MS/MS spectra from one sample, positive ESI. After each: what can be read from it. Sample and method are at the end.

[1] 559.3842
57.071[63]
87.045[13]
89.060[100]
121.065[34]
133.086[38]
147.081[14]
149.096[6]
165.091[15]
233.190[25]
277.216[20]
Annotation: Likely Anapoe-X-114, CC(C)(C)CC(C)(C)c1ccc(OCCOCCOCCOCCOCCOCCOCCOCCO)cc1 (C30H54O9, [M+H]+). Class: Benzene and substituted derivatives. (p = 0.70). Retention time: 10.0 min.
Peaks:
57.071 C4H9+ (piece *C(C)(C)C)
87.045 C4H7O2+
89.060 C4H9O2+ (piece *CCOCCO)
121.065 C8H9O+
133.086 C6H13O3+ (piece *CCOCCOCCO)
147.081 C10H11O+
149.096 C10H13O+
165.091 C10H13O2+
233.190 C16H25O+ (piece *CCOc1ccc(C(C)(C)CC(C)(C)C)cc1)
277.216 C18H29O2+ (piece *CCOCCOc1ccc(C(C)(C)CC(C)(C)C)cc1)
Structure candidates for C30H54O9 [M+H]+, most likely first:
Anapoe-X-114, CC(C)(C)CC(C)(C)c1ccc(OCCOCCOCCOCCOCCOCCOCCOCCO)cc1 0.70
other 0.30

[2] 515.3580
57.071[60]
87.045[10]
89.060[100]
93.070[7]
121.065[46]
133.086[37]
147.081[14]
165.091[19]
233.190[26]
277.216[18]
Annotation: Likely CC(C)(C)CC(C)(C)c1ccc(OCCOCCOCCOCCOCCOCCOCCO)cc1 (C28H50O8, [M+H]+). Class: Benzene and substituted derivatives. (p = 0.72). Retention time: 10.0 min.
Peaks:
57.071 C4H9+ (piece *C(C)(C)C)
87.045 C4H7O2+
93.070 C7H9+
121.065 C8H9O+
147.081 C10H11O+
165.091 C10H13O2+
233.190 C16H25O+ (piece *CCOc1ccc(C(C)(C)CC(C)(C)C)cc1)
277.216 C18H29O2+ (piece *CCOCCOc1ccc(C(C)(C)CC(C)(C)C)cc1)
Structure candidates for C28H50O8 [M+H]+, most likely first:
CC(C)(C)CC(C)(C)c1ccc(OCCOCCOCCOCCOCCOCCOCCO)cc1 0.72
other 0.28

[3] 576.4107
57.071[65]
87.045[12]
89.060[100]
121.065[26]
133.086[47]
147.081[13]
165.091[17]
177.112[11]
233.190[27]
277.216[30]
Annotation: Tentatively Anapoe-X-114, CC(C)(C)CC(C)(C)c1ccc(OCCOCCOCCOCCOCCOCCOCCOCCO)cc1 (C30H54O9, [M+NH4]+). (p = 0.53). Retention time: 10.0 min.
Peaks:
57.071 C4H9+
87.045 C4H7O2+
89.060 C4H9O2+
121.065 C8H9O+
133.086 C6H13O3+
147.081 C10H11O+
165.091 C10H13O2+
177.112 C8H17O4+
233.190 C16H25O+
277.216 C18H29O2+
Structure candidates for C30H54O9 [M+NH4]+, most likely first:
Anapoe-X-114, CC(C)(C)CC(C)(C)c1ccc(OCCOCCOCCOCCOCCOCCOCCOCCO)cc1 0.53
CCCCCCCCc1ccc(OCCOCCOCCOCCOCCOCCOCCOCCO)cc1 0.11
other 0.36

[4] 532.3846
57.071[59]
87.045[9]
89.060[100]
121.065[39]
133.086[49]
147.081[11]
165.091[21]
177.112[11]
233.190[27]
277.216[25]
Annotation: Likely CC(C)(C)CC(C)(C)c1ccc(OCCOCCOCCOCCOCCOCCOCCO)cc1 (C28H50O8, [M+NH4]+). Class: Benzene and substituted derivatives. (p = 0.78). Retention time: 10.0 min.
Peaks:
57.071 C4H9+ (piece *C(C)(C)C)
87.045 C4H7O2+
121.065 C8H9O+
147.081 C10H11O+
165.091 C10H13O2+
233.190 C16H25O+ (piece *CCOc1ccc(C(C)(C)CC(C)(C)C)cc1)
277.216 C18H29O2+ (piece *CCOCCOc1ccc(C(C)(C)CC(C)(C)C)cc1)
Structure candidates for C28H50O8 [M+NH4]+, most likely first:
CC(C)(C)CC(C)(C)c1ccc(OCCOCCOCCOCCOCCOCCOCCO)cc1 0.78
other 0.22

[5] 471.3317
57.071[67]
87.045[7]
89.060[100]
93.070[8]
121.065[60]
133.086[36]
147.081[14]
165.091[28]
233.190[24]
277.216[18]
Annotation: Likely CC(C)(C)CC(C)(C)c1ccc(OCCOCCOCCOCCOCCOCCO)cc1 (C26H46O7, [M+H]+). Class: Benzene and substituted derivatives. (p = 0.77). Retention time: 10.0 min.
Peaks:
57.071 C4H9+ (piece *C(C)(C)C)
87.045 C4H7O2+
93.070 C7H9+
121.065 C8H9O+
147.081 C10H11O+
165.091 C10H13O2+
233.190 C16H25O+ (piece *CCOc1ccc(C(C)(C)CC(C)(C)C)cc1)
277.216 C18H29O2+ (piece *CCOCCOc1ccc(C(C)(C)CC(C)(C)C)cc1)
Structure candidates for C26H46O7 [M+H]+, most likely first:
CC(C)(C)CC(C)(C)c1ccc(OCCOCCOCCOCCOCCOCCO)cc1 0.77
other 0.23

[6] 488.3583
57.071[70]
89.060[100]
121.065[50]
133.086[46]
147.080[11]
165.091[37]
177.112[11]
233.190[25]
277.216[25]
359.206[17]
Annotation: Likely CC(C)(C)CC(C)(C)c1ccc(OCCOCCOCCOCCOCCOCCO)cc1 (C26H46O7, [M+NH4]+). Class: Benzene and substituted derivatives. (p = 0.78). Retention time: 10.0 min.
Peaks:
57.071 C4H9+ (piece *C(C)(C)C)
121.065 C8H9O+
147.080 C10H11O+
165.091 C10H13O2+
233.190 C16H25O+ (piece *CCOc1ccc(C(C)(C)CC(C)(C)C)cc1)
Structure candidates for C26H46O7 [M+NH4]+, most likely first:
CC(C)(C)CC(C)(C)c1ccc(OCCOCCOCCOCCOCCOCCO)cc1 0.78
other 0.22

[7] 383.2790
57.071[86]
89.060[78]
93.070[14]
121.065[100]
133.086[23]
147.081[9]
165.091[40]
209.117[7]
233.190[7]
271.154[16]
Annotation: Likely Triton X-45(n=4), CC(C)(C)CC(C)(C)c1ccc(OCCOCCOCCOCCO)cc1 (C22H38O5, [M+H]+). Class: Benzene and substituted derivatives. (p = 0.77). Retention time: 10.1 min.
Peaks:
57.071 C4H9+ (piece *C(C)(C)C)
93.070 C7H9+
121.065 C8H9O+
147.081 C10H11O+
165.091 C10H13O2+
209.117 C12H17O3+
233.190 C16H25O+ (piece *CCOc1ccc(C(C)(C)CC(C)(C)C)cc1)
Structure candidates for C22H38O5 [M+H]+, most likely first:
Triton X-45(n=4), CC(C)(C)CC(C)(C)c1ccc(OCCOCCOCCOCCO)cc1 0.77
other 0.23

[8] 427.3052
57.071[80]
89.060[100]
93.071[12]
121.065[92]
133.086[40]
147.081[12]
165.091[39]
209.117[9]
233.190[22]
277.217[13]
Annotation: Tentatively CC(C)(C)CC(C)(C)c1ccc(OCCOCCOCCOCCOCCO)cc1 (C24H42O6, [M+H]+). Class: Benzene and substituted derivatives. (p = 0.69). Retention time: 10.1 min.
Peaks:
57.071 C4H9+
93.071 C7H9+
121.065 C8H9O+
147.081 C10H11O+
165.091 C10H13O2+
209.117 C12H17O3+
233.190 C16H25O+
277.217 C18H29O2+
Structure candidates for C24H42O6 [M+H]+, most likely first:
CC(C)(C)CC(C)(C)c1ccc(OCCOCCOCCOCCOCCO)cc1 0.69
other 0.31

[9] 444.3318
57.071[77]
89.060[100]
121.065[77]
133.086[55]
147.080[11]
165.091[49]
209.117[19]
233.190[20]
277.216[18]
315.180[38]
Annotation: Likely CC(C)(C)CC(C)(C)c1ccc(OCCOCCOCCOCCOCCO)cc1 (C24H42O6, [M+NH4]+). Class: Benzene and substituted derivatives. (p = 0.77). Retention time: 10.1 min.
Peaks:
57.071 C4H9+ (piece *C(C)(C)C)
121.065 C8H9O+
165.091 C10H13O2+
209.117 C12H17O3+
233.190 C16H25O+ (piece *CCOc1ccc(C(C)(C)CC(C)(C)C)cc1)
315.180 C16H27O6+ (piece *c1ccc(OCCOCCOCCOCCOCCO)cc1)
Structure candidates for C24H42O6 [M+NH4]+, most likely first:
CC(C)(C)CC(C)(C)c1ccc(OCCOCCOCCOCCOCCO)cc1 0.77
other 0.23

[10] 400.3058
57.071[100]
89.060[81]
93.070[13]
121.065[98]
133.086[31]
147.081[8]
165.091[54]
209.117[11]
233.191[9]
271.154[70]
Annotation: Likely Triton X-45(n=4), CC(C)(C)CC(C)(C)c1ccc(OCCOCCOCCOCCO)cc1 (C22H38O5, [M+NH4]+). Class: Benzene and substituted derivatives. (p = 0.79). Retention time: 10.1 min.
Peaks:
57.071 C4H9+ (piece *C(C)(C)C)
93.070 C7H9+
121.065 C8H9O+
147.081 C10H11O+
165.091 C10H13O2+
209.117 C12H17O3+
271.154 C14H23O5+ (piece *c1ccc(OCCOCCOCCOCCO)cc1)
Structure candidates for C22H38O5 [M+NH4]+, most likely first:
Triton X-45(n=4), CC(C)(C)CC(C)(C)c1ccc(OCCOCCOCCOCCO)cc1 0.79
other 0.21

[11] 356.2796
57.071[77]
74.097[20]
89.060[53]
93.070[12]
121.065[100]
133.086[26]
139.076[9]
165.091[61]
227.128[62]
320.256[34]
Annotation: Likely CC(C)(C)CC(C)(C)c1ccc(OCCOCCOCCO)cc1 (C20H34O4, [M+NH4]+). Class: Benzene and substituted derivatives. (p = 0.71). Retention time: 10.1 min.
Peaks:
57.071 C4H9+ (piece *C(C)(C)C)
93.070 C7H9+
121.065 C8H9O+
139.076 C8H11O2+
165.091 C10H13O2+
Structure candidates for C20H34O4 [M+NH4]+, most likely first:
CC(C)(C)CC(C)(C)c1ccc(OCCOCCOCCO)cc1 0.71
other 0.29

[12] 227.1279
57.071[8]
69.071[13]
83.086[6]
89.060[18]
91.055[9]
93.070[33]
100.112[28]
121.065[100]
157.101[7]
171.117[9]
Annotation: Tentatively 2-[2-(2-phenoxyethoxy)ethoxy]ethanol, OCCOCCOCCOc1ccccc1 (C12H18O4, [M+H]+). (p = 0.61). Retention time: 10.1 min.
Peaks:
57.071 C4H9+
69.071 C5H9+
83.086 C6H11+
89.060 C4H9O2+
91.055 C7H7+
93.070 C7H9+
121.065 C8H9O+
Structure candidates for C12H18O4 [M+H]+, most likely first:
2-[2-(2-phenoxyethoxy)ethoxy]ethanol, OCCOCCOCCOc1ccccc1 0.61
other 0.39

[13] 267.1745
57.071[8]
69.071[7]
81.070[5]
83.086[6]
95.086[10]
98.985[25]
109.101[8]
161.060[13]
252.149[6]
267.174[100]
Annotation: The ion is C19H23O+. Another ion of the same compound would help confirm this. (p = 0.94). Retention time: 10.1 min.
Peaks:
57.071 C4H9+
69.071 C5H9+
81.070 C6H9+
83.086 C6H11+
95.086 C7H11+
109.101 C8H13+
267.174 precursor

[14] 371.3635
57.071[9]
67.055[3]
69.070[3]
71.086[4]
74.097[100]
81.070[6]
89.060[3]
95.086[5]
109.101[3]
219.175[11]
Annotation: Ion formula probably C22H47N2O2+. (p = 0.86). Retention time: 10.1 min.
Peaks:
57.071 C4H9+
71.086 C5H11+
74.097 C4H12N+
81.070 C6H9+
95.086 C7H11+

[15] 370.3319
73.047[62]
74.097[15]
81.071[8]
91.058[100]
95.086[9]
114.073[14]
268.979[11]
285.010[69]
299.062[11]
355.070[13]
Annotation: Ion formula probably C22H44NO3+. Much of the strong signal is not assigned to this ion. Retention time: 10.2 min.

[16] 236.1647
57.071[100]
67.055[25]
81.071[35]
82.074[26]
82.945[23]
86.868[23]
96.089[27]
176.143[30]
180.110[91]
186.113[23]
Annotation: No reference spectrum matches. No formula scored well. Precursor loses C2H4O2 to 176.143. Low-mass fragments fit 81.071 C6H9+, 67.055 C5H7+. Retention time: 10.2 min.

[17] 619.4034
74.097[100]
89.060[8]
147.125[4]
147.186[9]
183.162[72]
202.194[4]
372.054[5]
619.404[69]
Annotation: The ion is C30H60NaO11+. Another ion of the same compound would help confirm this. Much of the strong signal is not assigned to this ion. Retention time: 10.2 min.

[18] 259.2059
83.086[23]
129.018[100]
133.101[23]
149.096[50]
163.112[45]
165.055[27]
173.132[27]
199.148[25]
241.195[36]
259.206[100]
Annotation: The ion is C18H27O+. (p = 0.99). Retention time: 10.2 min.
Peaks:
83.086 C6H11+
133.101 C10H13+
149.096 C10H13O+
163.112 C11H15O+
259.206 precursor

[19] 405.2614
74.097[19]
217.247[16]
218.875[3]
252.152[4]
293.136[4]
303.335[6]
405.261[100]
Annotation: The ion is C22H38NaO5+. Another ion of the same compound would help confirm this. Retention time: 10.2 min.

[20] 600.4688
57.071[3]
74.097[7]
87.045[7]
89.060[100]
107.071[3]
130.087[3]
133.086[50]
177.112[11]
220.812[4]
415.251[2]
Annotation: [M+NH4]+ of C30H62O10; probably Polidocanol, CCCCCCCCCCCCOCCOCCOCCOCCOCCOCCOCCOCCOCCO or a near isomer. Class: Organooxygen compounds. (p = 0.88). Retention time: 10.3 min.
Peaks:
87.045 C4H7O2+
89.060 C4H9O2+
133.086 C6H13O3+
177.112 C8H17O4+
Structure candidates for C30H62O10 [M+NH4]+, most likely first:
Polidocanol, CCCCCCCCCCCCOCCOCCOCCOCCOCCOCCOCCOCCOCCO 0.88
other 0.12

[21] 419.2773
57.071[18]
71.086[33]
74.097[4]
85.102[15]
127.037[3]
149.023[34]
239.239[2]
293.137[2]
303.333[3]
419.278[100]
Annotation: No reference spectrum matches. No formula scored well. Low-mass fragments fit 149.023 C8H5O3+, 85.102 C6H13+, 71.086 C5H11+, 57.071 C4H9+. Retention time: 10.3 min.

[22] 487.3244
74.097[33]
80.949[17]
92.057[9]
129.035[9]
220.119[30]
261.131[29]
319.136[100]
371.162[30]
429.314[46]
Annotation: The ion is C24H48NaO8+. This scan alone may not settle the call. Retention time: 10.4 min.

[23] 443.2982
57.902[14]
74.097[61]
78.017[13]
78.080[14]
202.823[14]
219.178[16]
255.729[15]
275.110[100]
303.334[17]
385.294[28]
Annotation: The ion is C22H44NaO7+. This scan alone may not settle the call. Retention time: 10.4 min.

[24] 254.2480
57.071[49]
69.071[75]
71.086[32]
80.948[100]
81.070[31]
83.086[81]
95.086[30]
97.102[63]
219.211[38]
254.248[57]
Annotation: The ion is C16H32NO+. (p = 1.00). Retention time: 10.4 min.
Peaks:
57.071 C4H9+
69.071 C5H9+
71.086 C5H11+
81.070 C6H9+
83.086 C6H11+
95.086 C7H11+
97.102 C7H13+
219.211 C16H27+
254.248 precursor

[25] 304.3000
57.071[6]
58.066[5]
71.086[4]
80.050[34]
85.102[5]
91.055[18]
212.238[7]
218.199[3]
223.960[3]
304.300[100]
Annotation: Tentatively Benzododecinium, CCCCCCCCCCCC[N+](C)(C)Cc1ccccc1 or a related isomer (C21H38N, [M]+). (p = 0.67). Retention time: 10.5 min.
Peaks:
57.071 C4H9+
58.066 C3H8N+
71.086 C5H11+
80.050 C5H6N+
85.102 C6H13+
91.055 C7H7+
212.238 C14H30N+
304.300 precursor
Structure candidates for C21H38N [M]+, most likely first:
Benzododecinium, CCCCCCCCCCCC[N+](C)(C)Cc1ccccc1 0.67
Cetylpyridinium, CCCCCCCCCCCCCCCC[n+]1ccccc1 0.06
other 0.27

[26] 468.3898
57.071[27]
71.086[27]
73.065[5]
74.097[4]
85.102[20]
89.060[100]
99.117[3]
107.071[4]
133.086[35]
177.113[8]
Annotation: Tentatively Hexaethylene glycol monododecyl ether, CCCCCCCCCCCCOCCOCCOCCOCCOCCOCCO or a related isomer (C24H50O7, [M+NH4]+). Class: Organooxygen compounds. (p = 0.57). Retention time: 10.5 min.
Peaks:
57.071 C4H9+
71.086 C5H11+
73.065 C4H9O+
85.102 C6H13+
Structure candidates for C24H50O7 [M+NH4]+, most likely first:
Hexaethylene glycol monododecyl ether, CCCCCCCCCCCCOCCOCCOCCOCCOCCOCCO 0.57
other 0.43

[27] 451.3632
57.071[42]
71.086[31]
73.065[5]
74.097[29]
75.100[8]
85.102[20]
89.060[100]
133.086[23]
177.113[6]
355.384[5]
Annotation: Tentatively Hexaethylene glycol monododecyl ether, CCCCCCCCCCCCOCCOCCOCCOCCOCCOCCO or a related isomer (C24H50O7, [M+H]+). Class: Organooxygen compounds. (p = 0.54). Retention time: 10.5 min.
Peaks:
57.071 C4H9+
71.086 C5H11+
73.065 C4H9O+
85.102 C6H13+
Structure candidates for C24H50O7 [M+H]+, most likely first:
Hexaethylene glycol monododecyl ether, CCCCCCCCCCCCOCCOCCOCCOCCOCCOCCO 0.54
other 0.46

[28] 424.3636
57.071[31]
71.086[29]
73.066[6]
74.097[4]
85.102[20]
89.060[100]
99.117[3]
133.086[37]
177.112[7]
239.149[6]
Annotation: Tentatively Laureth-5, CCCCCCCCCCCCOCCOCCOCCOCCOCCO or a related isomer (C22H46O6, [M+NH4]+). Class: Organooxygen compounds. (p = 0.69). Retention time: 10.5 min.
Peaks:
57.071 C4H9+
71.086 C5H11+
73.066 C4H9O+
85.102 C6H13+
Structure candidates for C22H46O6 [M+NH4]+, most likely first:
Laureth-5, CCCCCCCCCCCCOCCOCCOCCOCCOCCO 0.69
CCCCCC(C)CCCCCOCCOCCOCCOCCOCCO 0.07
CCCCCCCCC(C)CCOCCOCCOCCOCCOCCO 0.06
CCCCCCC(C)CCCCOCCOCCOCCOCCOCCO 0.03
other 0.15

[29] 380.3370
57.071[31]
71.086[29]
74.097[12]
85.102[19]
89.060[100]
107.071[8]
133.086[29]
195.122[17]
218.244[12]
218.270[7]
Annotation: [M+NH4]+ of C20H42O5; probably 3,6,9,12-Tetraoxatetracosan-1-ol, CCCCCCCCCCCCOCCOCCOCCOCCO or a near isomer. Class: Organooxygen compounds. (p = 0.80). Retention time: 10.5 min.
Peaks:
57.071 C4H9+
71.086 C5H11+
85.102 C6H13+
107.071 C4H11O3+
Structure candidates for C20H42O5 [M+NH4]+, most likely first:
3,6,9,12-Tetraoxatetracosan-1-ol, CCCCCCCCCCCCOCCOCCOCCOCCO 0.80
2-[2-[2-[2-(5-methylundecoxy)ethoxy]ethoxy]ethoxy]ethanol, CCCCCCC(C)CCCCOCCOCCOCCOCCO 0.05
other 0.15

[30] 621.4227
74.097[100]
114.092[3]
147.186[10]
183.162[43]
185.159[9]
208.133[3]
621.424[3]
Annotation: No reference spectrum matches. Candidate ion formulas, none certain: C33H57N4O7+ (66% of fragment height). Low-mass fragments fit 74.097 C4H12N+. Retention time: 10.5 min.

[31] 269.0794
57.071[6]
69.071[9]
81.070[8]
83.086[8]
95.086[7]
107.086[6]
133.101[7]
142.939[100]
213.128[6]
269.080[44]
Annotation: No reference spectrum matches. No formula scored well. Low-mass fragments fit 133.101 C10H13+, 107.086 C8H11+, 95.086 C7H11+, 83.086 C6H11+, 81.070 C6H9+, 69.071 C5H9+. Retention time: 10.6 min.

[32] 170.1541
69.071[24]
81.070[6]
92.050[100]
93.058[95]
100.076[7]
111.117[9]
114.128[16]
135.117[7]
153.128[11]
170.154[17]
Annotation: The ion is C10H20NO+. Retention time: 10.6 min.

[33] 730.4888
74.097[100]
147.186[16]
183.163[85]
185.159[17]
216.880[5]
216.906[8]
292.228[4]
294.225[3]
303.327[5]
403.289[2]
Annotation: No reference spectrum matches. Candidate ion formulas, none certain: C42H68NO9+ (50% of fragment height). Low-mass fragments fit 74.097 C4H12N+. Retention time: 10.6 min.

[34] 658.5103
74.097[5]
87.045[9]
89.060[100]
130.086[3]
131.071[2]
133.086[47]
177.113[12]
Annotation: Likely formula C33H68O11 ([M+NH4]+, ion C33H72NO11+). Class: Organooxygen compounds. (p = 0.77). Retention time: 10.6 min.
Peaks:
87.045 C4H7O2+
89.060 C4H9O2+
133.086 C6H13O3+
177.113 C8H17O4+
Structure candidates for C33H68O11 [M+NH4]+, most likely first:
C13-Alcohol-10-ethoxylate, CCCCCCCCCCCCCOCCOCCOCCOCCOCCOCCOCCOCCOCCOCCO 0.23
CCCCCCCCCCCC(C)OCCOCCOCCOCCOCCOCCOCCOCCOCCOCCO 0.20
CC(C)CCCCCCCCCCOCCOCCOCCOCCOCCOCCOCCOCCOCCOCCO 0.05
other 0.52

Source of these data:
Source given for the study: environmental samples
Acquired on: Q Exactive HF
Preparation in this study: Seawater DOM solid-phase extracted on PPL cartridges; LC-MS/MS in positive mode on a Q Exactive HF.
Method: LC-MS/MS positive mode, Q Exactive HF
Extract: PPL solid-phase extraction
Material: seawater dissolved organic matter
Setting: incubation experiment E2
Dataset: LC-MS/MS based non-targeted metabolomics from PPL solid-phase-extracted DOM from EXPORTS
Keywords: DOM, LC-MS/MS
